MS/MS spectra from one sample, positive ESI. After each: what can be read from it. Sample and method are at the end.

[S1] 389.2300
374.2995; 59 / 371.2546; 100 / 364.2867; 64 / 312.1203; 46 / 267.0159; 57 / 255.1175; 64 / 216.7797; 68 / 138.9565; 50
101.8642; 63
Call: Tentative composition C21H34NaO5+. This scan alone may not settle the call. RT 0.7 min.

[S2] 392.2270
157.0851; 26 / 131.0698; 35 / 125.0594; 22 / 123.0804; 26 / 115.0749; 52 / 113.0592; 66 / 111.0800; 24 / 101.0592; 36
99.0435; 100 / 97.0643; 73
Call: Tentative composition C18H34NO8+. RT 0.8 min.
Annotated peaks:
  97.0643 C6H9O+
  99.0435 C5H7O2+
  101.0592 C5H9O2+
  111.0800 C7H11O+
  113.0592 C6H9O2+
  115.0749 C6H11O2+
  123.0804 C8H11O+
  125.0594 C7H9O2+
  131.0698 C6H11O3+
  157.0851 C8H13O3+

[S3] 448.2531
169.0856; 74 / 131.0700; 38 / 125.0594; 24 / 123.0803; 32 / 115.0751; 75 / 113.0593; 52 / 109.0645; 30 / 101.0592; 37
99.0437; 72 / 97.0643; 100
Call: Tentative composition C21H38NO9+. RT 0.8 min.
Annotated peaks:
  97.0643 C6H9O+
  99.0437 C5H7O2+
  101.0592 C5H9O2+
  109.0645 C7H9O+
  113.0593 C6H9O2+
  115.0751 C6H11O2+
  123.0803 C8H11O+
  125.0594 C7H9O2+
  131.0700 C6H11O3+
  169.0856 C9H13O3+

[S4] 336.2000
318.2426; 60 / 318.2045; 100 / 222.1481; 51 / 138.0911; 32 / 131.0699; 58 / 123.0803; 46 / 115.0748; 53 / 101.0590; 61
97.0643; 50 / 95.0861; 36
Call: Tentative composition C15H30NO7+. This ion alone may not settle the call. RT 0.8 min.
Annotated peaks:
  95.0861 C7H11+
  97.0643 C6H9O+
  101.0590 C5H9O2+
  115.0748 C6H11O2+
  123.0803 C8H11O+
  131.0699 C6H11O3+
  138.0911 C8H12NO+ loss of C7H18O6
  222.1481 C13H20NO2+ loss of C2H10O5

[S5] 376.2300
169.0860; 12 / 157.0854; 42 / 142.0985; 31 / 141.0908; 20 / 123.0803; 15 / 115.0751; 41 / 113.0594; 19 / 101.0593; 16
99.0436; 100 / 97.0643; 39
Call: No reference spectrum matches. Ranked ion formulas (unconfirmed): C16H35NNaO7+ 0.79. Top candidate: [M+Na]+ of C16H35NO7. Under C16H35NNaO7+: fragment formulas: 169.0860 C9H13O3+, 157.0854 C8H13O3+, 141.0908 C8H13O2+, 123.0803 C8H11O+, 115.0751 C6H11O2+, 113.0594 C6H9O2+, 101.0593 C5H9O2+, 99.0436 C5H7O2+, 97.0643 C6H9O+. RT 0.8 min.

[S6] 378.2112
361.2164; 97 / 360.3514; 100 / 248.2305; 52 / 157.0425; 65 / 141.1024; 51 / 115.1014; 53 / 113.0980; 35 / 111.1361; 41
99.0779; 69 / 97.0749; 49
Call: Tentative composition C17H32NO8+. This scan alone may not settle the call. Much of the strong signal is not assigned to this ion. RT 0.8 min.

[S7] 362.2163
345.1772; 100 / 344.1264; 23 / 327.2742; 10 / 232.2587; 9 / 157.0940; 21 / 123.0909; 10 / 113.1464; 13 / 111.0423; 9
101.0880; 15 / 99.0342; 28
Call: The ion is C17H32NO7+. This scan alone may not settle the call. RT 0.8 min.

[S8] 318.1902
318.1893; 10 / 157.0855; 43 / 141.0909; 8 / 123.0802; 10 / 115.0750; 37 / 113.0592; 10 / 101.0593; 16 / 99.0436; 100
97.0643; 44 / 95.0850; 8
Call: Ion C15H28NO6+, likely [M+NH4]+ of C15H24O6; structure open. RT 0.9 min.
Structure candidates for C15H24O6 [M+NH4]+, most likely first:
  CC=COC1C(C2COC(C)(C)O2)OC2OC(C)(C)OC21, p=11%
  other, p=89%
Annotated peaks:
  95.0850 C7H11+
  97.0643 C6H9O+
  99.0436 C5H7O2+
  101.0593 C5H9O2+
  113.0592 C6H9O2+
  115.0750 C6H11O2+
  123.0802 C8H11O+ loss of C7H17NO5
  141.0909 C8H13O2+ loss of C7H15NO4
  157.0855 C8H13O3+ loss of C7H15NO3
  318.1893 precursor

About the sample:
Species: Homo sapiens
MS platform: LTQ Velos ETD
Study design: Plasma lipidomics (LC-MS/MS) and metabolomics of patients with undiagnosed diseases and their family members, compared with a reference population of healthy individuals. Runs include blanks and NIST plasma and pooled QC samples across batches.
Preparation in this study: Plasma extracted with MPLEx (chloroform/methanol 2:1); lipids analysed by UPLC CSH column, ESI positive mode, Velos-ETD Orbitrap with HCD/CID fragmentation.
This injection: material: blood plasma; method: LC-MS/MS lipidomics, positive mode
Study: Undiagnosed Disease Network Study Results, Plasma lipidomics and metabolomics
